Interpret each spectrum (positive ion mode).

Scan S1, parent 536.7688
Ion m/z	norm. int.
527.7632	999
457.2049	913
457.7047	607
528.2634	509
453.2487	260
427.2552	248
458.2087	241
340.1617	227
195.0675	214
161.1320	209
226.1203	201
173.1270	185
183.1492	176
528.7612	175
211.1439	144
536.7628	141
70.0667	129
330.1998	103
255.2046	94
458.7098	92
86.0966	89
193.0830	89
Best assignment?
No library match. No confident formula. Low-mass fragments fit 161.1320 C12H17+, 86.0966 C5H12N+. Eluted at 4.2 min.

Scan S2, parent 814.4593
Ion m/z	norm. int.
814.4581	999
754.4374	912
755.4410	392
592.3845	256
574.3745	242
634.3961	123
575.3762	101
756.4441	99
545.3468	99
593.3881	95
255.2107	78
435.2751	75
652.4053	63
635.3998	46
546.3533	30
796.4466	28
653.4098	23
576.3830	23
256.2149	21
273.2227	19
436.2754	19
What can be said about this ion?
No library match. No confident formula. Precursor loses C2H4O2 to 754.4374, C6H12O6 to 634.3961. Eluted at 4.1 min.

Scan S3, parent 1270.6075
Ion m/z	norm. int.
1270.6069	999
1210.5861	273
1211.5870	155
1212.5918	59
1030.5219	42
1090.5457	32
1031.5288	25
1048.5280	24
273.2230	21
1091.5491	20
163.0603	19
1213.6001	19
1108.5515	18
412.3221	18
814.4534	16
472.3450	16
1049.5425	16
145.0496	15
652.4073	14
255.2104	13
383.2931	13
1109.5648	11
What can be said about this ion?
Likely formula C58H95NO29 ([M+H]+, ion C58H96NO29+). (p = 0.89). Eluted at 4.1 min.
Assigned peaks: 1270.6069 C58H96NO29+ (precursor) | 1210.5861 C56H92NO27+ loss of C2H4O2 | 1108.5515 C52H86NO24+ loss of C6H10O5 | 1091.5491 C49H87O26+ loss of C9H9NO3 | 1030.5219 C50H80NO21+ | 412.3221 C27H42NO2+ | 383.2931 C26H39O2+ | 255.2104 C19H27+ | 163.0603 C6H11O5+ | 145.0496 C6H9O4+
Possible structures for C58H95NO29 [M+H]+ (probability): Esculeoside A, CC(=O)OC1CC(COC2OC(CO)C(O)C(O)C2O)CNC12OC1CC3C4CCC5CC(OC6OC(CO)C(OC7OC(CO)C(O)C(OC8OCC(O)C(O)C8O)C7OC7OC(CO)C(O)C(O)C7O)C(O)C6O)CCC5(C)C4CCC3(C)C1C2C (0.47) | CC(=O)OC1C(OC2OC(CO)C(O)C(O)C2O)C(C)CNC12OC1CC3C4CCC5CC(OC6OC(CO)C(OC7OC(CO)C(O)C(OC8OCC(O)C(O)C8O)C7OC7OC(CO)C(O)C(O)C7O)C(O)C6O)CCC5(C)C4CCC3(C)C1C2C (0.09) | CC(=O)OC1CC(COC2OC(CO)C(O)C(O)C2O)CNC12OC1CC3C4CCC5CC(OC6OC(CO)C(OC7OC(CO)C(OC8OCC(O)C(O)C8O)C(O)C7OC7OC(CO)C(O)C(O)C7O)C(O)C6O)CCC5(C)C4CCC3(C)C1C2C (0.09) | CC(=O)OC1CC(COC2OC(CO)C(O)C(O)C2O)CNC12OC1CC3C4CCC5CC(OC6OC(CO)C(OC7OC(CO)C(O)C(O)C7OC7OC(CO)C(O)C(OC8OCC(O)C(O)C8O)C7O)C(O)C6O)CCC5(C)C4CCC3(C)C1C2C (0.06) | other (0.29)

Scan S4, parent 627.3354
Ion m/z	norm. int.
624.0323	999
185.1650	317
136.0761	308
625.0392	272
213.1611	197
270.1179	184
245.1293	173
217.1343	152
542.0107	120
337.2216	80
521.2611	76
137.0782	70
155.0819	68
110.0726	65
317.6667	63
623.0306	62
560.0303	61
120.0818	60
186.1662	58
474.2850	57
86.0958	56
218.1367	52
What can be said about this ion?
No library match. No confident formula. Low-mass fragments fit 155.0819 C7H11N2O2+, 136.0761 C8H10NO+, 86.0958 C5H12N+. Often a marker: 136.0761 (tyrosine immonium); isomers are possible. Eluted at 4.3 min.

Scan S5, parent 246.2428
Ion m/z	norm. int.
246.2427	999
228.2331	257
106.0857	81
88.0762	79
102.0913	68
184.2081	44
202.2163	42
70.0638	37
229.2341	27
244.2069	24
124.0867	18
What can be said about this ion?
The ion is C14H32NO2+. Eluted at 5.1 min.

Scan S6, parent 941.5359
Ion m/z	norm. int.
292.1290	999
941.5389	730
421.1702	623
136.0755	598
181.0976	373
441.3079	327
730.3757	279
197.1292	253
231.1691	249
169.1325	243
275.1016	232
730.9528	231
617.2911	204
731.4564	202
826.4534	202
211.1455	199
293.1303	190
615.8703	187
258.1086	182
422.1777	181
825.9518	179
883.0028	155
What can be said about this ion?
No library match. No confident formula. Low-mass fragments fit 136.0755 C8H10NO+. Often a marker: 136.0755 (tyrosine immonium); isomers are possible. Eluted at 4.9 min.

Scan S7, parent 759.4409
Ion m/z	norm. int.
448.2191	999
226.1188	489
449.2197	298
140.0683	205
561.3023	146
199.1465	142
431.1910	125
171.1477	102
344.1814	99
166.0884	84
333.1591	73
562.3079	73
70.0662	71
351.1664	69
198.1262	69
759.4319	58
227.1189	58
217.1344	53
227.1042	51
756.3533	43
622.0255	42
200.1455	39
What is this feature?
Likely formula C37H58N8O9 ([M+H]+, ion C37H59N8O9+). (p = 0.90). Eluted at 4.2 min.
Assigned peaks: 759.4319 C37H59N8O9+ (precursor) | 561.3023 C27H41N6O7+ loss of C10H18N2O2 | 448.2191 C21H30N5O6+ | 344.1814 C15H26N3O6+ | 333.1591 C21H21N2O2+ | 227.1042 C11H11N6+ | 226.1188 C10H16N3O3+ | 217.1344 C13H17N2O+

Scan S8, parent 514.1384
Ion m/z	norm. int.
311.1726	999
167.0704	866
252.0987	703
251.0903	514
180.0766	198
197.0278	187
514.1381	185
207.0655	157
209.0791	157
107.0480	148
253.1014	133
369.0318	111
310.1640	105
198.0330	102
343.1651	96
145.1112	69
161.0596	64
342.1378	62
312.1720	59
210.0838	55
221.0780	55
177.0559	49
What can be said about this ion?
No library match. No confident formula. Low-mass fragments fit 167.0704 C9H11O3+. Eluted at 4.9 min.

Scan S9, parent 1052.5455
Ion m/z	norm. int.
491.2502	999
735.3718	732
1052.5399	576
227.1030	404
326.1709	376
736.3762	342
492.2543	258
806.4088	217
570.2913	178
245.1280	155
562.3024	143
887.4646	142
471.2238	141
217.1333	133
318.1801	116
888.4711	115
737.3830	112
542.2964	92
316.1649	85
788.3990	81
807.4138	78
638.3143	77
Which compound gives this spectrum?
[M+H]+ of C55H73N9O12; a weak lead is CC(NC(=O)C(NC(=O)C(N)Cc1ccccc1)C(C)C)C(=O)N1CCCC1C(=O)NC(Cc1ccccc1)C(=O)N1CCCC1C(=O)NC(CCC(=O)O)C(=O)NC(C(=O)NC(Cc1ccccc1)C(=O)O)C(C)C or something close to it. Likely class: Carboxylic acids and derivatives. (p = 0.67). Eluted at 5.0 min.
Assigned peaks: 1052.5399 C55H74N9O12+ (precursor) | 888.4711 C46H64N8O10+• | 887.4646 C46H63N8O10+ loss of C9H11NO2 | 326.1709 C15H24N3O5+ | 318.1801 C17H24N3O3+ | 316.1649 C17H22N3O3+ | 245.1280 C14H17N2O2+ | 217.1333 C13H17N2O+
Possible structures for C55H73N9O12 [M+H]+ (probability): CC(NC(=O)C(NC(=O)C(N)Cc1ccccc1)C(C)C)C(=O)N1CCCC1C(=O)NC(Cc1ccccc1)C(=O)N1CCCC1C(=O)NC(CCC(=O)O)C(=O)NC(C(=O)NC(Cc1ccccc1)C(=O)O)C(C)C (0.67) | other (0.33)

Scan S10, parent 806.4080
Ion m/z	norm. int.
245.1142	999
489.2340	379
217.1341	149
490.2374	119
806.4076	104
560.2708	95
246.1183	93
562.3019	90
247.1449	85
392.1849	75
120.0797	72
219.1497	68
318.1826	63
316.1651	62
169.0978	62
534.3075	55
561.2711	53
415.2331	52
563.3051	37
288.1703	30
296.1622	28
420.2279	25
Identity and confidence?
[M+H]+ of C41H55N7O10; a weak lead is CC(NC(=O)C(NC(=O)C(N)Cc1ccccc1)C(C)C)C(=O)N1CCCC1C(=O)NC(Cc1ccccc1)C(=O)N1CCCC1C(=O)NC(CCC(=O)O)C(=O)O or something close to it. (p = 0.60). Eluted at 4.3 min.
Assigned peaks: 806.4076 C41H56N7O10+ (precursor) | 560.2708 C27H38N5O8+ | 489.2340 C24H33N4O7+ | 392.1849 C24H26NO4+ | 316.1651 C17H22N3O3+ | 247.1449 C14H19N2O2+ | 245.1142 C11H13N6O+ | 219.1497 C13H19N2O+ | 217.1341 C13H17N2O+ | 169.0978 C8H13N2O2+ | 120.0797 C8H10N+
Possible structures for C41H55N7O10 [M+H]+ (probability): CC(NC(=O)C(NC(=O)C(N)Cc1ccccc1)C(C)C)C(=O)N1CCCC1C(=O)NC(Cc1ccccc1)C(=O)N1CCCC1C(=O)NC(CCC(=O)O)C(=O)O (0.60) | other (0.40)

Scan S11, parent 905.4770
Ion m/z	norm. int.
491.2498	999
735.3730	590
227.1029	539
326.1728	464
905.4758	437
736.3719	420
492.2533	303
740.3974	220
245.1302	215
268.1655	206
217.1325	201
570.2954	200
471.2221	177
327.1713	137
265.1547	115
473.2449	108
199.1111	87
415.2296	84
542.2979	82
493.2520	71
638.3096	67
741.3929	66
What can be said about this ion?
Likely CC(NC(=O)C(N)C(C)C)C(=O)N1CCCC1C(=O)NC(Cc1ccccc1)C(=O)N1CCCC1C(=O)NC(CCC(=O)O)C(=O)NC(C(=O)NC(Cc1ccccc1)C(=O)O)C(C)C or a close isomer (C46H64N8O11, [M+H]+). Likely class: Carboxylic acids and derivatives. (p = 0.78). Eluted at 4.7 min.
Assigned peaks: 905.4758 C46H65N8O11+ (precursor) | 570.2954 C34H40N3O5+ | 542.2979 C28H40N5O6+ | 327.1713 C19H23N2O3+ | 326.1728 C16H20N7O+ | 268.1655 C13H22N3O3+ | 265.1547 C14H21N2O3+ | 217.1325 C13H17N2O+ | 199.1111 C14H15O+
Possible structures for C46H64N8O11 [M+H]+ (probability): CC(NC(=O)C(N)C(C)C)C(=O)N1CCCC1C(=O)NC(Cc1ccccc1)C(=O)N1CCCC1C(=O)NC(CCC(=O)O)C(=O)NC(C(=O)NC(Cc1ccccc1)C(=O)O)C(C)C (0.78) | other (0.22)

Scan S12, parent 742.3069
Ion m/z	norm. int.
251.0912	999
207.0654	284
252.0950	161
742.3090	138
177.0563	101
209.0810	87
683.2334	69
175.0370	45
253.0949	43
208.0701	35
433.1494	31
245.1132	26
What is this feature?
Best ion formula, uncertain: C38H48NO14+. This ion alone may not settle the call. (p = 0.52). Eluted at 4.7 min.
Assigned peaks: 742.3090 C38H48NO14+ (precursor) | 683.2334 C35H39O14+ loss of C3H9N | 251.0912 C13H15O5+ | 209.0810 C11H13O4+ | 207.0654 C11H11O4+ | 177.0563 C13H7N+•

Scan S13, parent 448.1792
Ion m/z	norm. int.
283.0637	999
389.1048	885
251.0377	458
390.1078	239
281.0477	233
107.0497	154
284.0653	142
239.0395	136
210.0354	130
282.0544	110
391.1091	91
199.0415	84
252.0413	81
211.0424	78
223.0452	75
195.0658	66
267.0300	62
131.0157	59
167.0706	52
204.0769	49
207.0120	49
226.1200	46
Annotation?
Best ion formula, uncertain: C23H30NO6S+. (p = 0.66). Eluted at 4.2 min.
Assigned peaks: 389.1048 C20H21O6S+ loss of C3H9N | 283.0637 C13H15O5S+ loss of C10H15NO | 282.0544 C13H14O5S+• | 281.0477 C13H13O5S+ loss of C10H17NO | 251.0377 C12H11O4S+ loss of C11H19NO2 | 239.0395 C14H9NOS+• | 211.0424 C10H11O3S+ | 195.0658 C10H11O4+ | 167.0706 C9H11O3+ | 131.0157 C5H7O2S+ | 107.0497 C7H7O+
Possible structures for C23H30NO6S [M]+ (probability): COc1cc(C=C(SCc2ccc(O)cc2)C(=O)OCC[N+](C)(C)C)cc(OC)c1O (in silico) (0.15) | other (0.85)

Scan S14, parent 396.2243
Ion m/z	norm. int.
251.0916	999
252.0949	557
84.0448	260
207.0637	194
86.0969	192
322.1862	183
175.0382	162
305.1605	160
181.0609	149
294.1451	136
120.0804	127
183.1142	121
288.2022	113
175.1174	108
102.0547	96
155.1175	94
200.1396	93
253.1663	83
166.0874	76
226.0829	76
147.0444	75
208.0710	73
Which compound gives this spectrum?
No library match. No confident formula. Precursor loses C3H9NO2 to 305.1605. Low-mass fragments fit 155.1175 C8H15N2O+, 120.0804 C8H10N+, 102.0547 C4H8NO2+, 86.0969 C5H12N+, 84.0448 C4H6NO+. Often a marker: 86.0969 (leucine or isoleucine immonium), 84.0448 (glutamate or glutamine fragment); isomers are possible. Eluted at 4.2 min.

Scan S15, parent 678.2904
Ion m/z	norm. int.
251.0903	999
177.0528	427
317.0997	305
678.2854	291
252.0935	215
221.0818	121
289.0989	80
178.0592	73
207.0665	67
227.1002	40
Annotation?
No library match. No confident formula. Eluted at 5.0 min.

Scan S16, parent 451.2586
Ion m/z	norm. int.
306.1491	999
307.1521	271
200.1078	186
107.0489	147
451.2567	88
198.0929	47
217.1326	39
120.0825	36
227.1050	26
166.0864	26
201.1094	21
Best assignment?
Best ion formula, uncertain: C27H35N2O4+. (p = 0.70). Eluted at 4.7 min.
Assigned peaks: 451.2567 C27H35N2O4+ (precursor) | 306.1491 C20H20NO2+ loss of C7H15NO2 | 200.1078 C13H14NO+ | 107.0489 C7H7O+

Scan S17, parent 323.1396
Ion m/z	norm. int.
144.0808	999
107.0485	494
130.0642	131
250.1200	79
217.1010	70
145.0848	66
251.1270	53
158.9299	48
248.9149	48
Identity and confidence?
Likely formula C19H18N2O3 ([M+H]+, ion C19H19N2O3+). (p = 0.82). Eluted at 4.2 min.
Assigned peaks: 217.1010 C17H13+ loss of C2H6N2O3 | 144.0808 C10H10N+ loss of C9H9NO3 | 130.0642 C9H8N+ loss of C10H11NO3 | 107.0485 C7H7O+
Possible structures for C19H18N2O3 [M+H]+ (probability): O=C(O)C1Cc2c([nH]c3ccccc23)CN1Cc1ccc(O)cc1 (0.18) | O=C(OCc1ccc(O)cc1)C1NCCc2c1[nH]c1ccccc21 (0.06) | other (0.76)

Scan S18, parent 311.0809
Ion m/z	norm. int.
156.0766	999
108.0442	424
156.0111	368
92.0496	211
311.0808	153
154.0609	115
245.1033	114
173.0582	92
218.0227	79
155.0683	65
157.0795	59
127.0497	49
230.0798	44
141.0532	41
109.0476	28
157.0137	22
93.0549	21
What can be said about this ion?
Likely Sulfadimethoxine, COc1cc(NS(=O)(=O)c2ccc(N)cc2)nc(OC)n1 (C12H14N4O4S, [M+H]+). (p = 0.79). Eluted at 4.5 min.
Assigned peaks: 311.0808 C12H15N4O4S+ (precursor) | 245.1033 C12H13N4O2+ loss of H2O2S | 218.0227 C6H8N3O4S+ (piece *S(=O)(=O)Nc1cc(OC)nc(OC)n1) | 156.0766 C6H10N3O2+ (piece *Nc1cc(OC)nc(OC)n1) | 156.0111 C6H6NO2S+ (piece *S(=O)(=O)c1ccc(N)cc1) | 154.0609 C6H8N3O2+ (piece *Nc1cc(OC)nc(OC)n1) | 127.0497 C5H7N2O2+ loss of C7H8N2O2S | 108.0442 C6H6NO+ | 92.0496 C6H6N+ (piece *c1ccc(N)cc1)
Possible structures for C12H14N4O4S [M+H]+ (probability): Sulfadimethoxine, COc1cc(NS(=O)(=O)c2ccc(N)cc2)nc(OC)n1 (0.79) | sulphamoprine, COc1cc(OC)nc(NS(=O)(=O)c2ccc(N)cc2)n1 (0.09) | Sulfadoxine, COc1ncnc(NS(=O)(=O)c2ccc(N)cc2)c1OC (0.05) | other (0.07)

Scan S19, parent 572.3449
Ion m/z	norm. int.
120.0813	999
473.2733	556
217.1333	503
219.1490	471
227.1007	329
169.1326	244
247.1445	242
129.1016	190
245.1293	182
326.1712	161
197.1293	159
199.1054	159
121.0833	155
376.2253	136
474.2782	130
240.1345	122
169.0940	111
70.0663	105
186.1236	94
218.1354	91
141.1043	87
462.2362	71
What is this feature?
[M+H]+ of C30H45N5O6; a weak lead is CC(C)CC(NC(=O)C(Cc1ccccc1)NC(=O)C1CCCN1C(=O)C1CCCN1C(=O)C(N)C(C)C)C(=O)O or something close to it. (p = 0.52). Eluted at 4.4 min.
Assigned peaks: 326.1712 C15H24N3O5+ | 247.1445 C14H19N2O2+ | 240.1345 C11H18N3O3+ | 227.1007 C8H13N5O3+• | 219.1490 C13H19N2O+ | 217.1333 C13H17N2O+ | 199.1054 C7H13N5O2+• | 186.1236 C8H16N3O2+ | 169.1326 C9H17N2O+ | 129.1016 C6H13N2O+ | 120.0813 C8H10N+
Possible structures for C30H45N5O6 [M+H]+ (probability): CC(C)CC(NC(=O)C(Cc1ccccc1)NC(=O)C1CCCN1C(=O)C1CCCN1C(=O)C(N)C(C)C)C(=O)O (0.26) | CCC(C)C(NC(=O)C(Cc1ccccc1)NC(=O)C1CCCN1C(=O)C1CCCN1C(=O)C(N)C(C)C)C(=O)O (in silico) (0.08) | other (0.66)

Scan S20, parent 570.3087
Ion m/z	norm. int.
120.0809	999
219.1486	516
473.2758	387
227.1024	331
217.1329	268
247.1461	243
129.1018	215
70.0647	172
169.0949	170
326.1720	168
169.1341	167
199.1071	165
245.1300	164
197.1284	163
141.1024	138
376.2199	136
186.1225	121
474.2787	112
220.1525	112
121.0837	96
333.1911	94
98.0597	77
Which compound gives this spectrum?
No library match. No confident formula. Low-mass fragments fit 141.1024 C7H13N2O+, 129.1018 C6H13N2O+, 120.0809 C8H10N+, 98.0597 C5H8NO+, 70.0647 C4H8N+. Often a marker: 120.0809 (phenylalanine immonium), 70.0647 (proline immonium); isomers are possible. Eluted at 4.4 min.

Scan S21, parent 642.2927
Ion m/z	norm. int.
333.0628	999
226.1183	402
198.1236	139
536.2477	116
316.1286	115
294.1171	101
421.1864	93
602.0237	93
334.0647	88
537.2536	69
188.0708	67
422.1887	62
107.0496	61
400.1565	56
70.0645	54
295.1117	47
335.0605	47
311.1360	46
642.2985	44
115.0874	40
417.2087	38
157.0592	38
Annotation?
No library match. No confident formula. Low-mass fragments fit 107.0496 C7H7O+, 70.0645 C4H8N+. Eluted at 4.5 min.

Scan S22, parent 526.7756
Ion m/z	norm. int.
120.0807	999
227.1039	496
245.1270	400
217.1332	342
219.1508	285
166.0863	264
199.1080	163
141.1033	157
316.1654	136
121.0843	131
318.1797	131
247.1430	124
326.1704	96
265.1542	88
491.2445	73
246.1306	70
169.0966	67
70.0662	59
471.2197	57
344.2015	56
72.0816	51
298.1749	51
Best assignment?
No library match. No confident formula. Low-mass fragments fit 169.0966 C8H13N2O2+, 166.0863 C9H12NO2+, 120.0807 C8H10N+. Often a marker: 120.0807 (phenylalanine immonium); isomers are possible. Eluted at 5.0 min.

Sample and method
Source given for the study: food metagenome
MS platform: maXis
Study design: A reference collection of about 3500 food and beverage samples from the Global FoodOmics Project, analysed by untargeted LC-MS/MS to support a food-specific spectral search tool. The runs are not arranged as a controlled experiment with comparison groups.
Extract: ethanol
Material: food and beverage
Method: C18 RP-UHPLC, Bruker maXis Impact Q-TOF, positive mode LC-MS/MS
Data set: Global Foodomics dataset 3500
MassIVE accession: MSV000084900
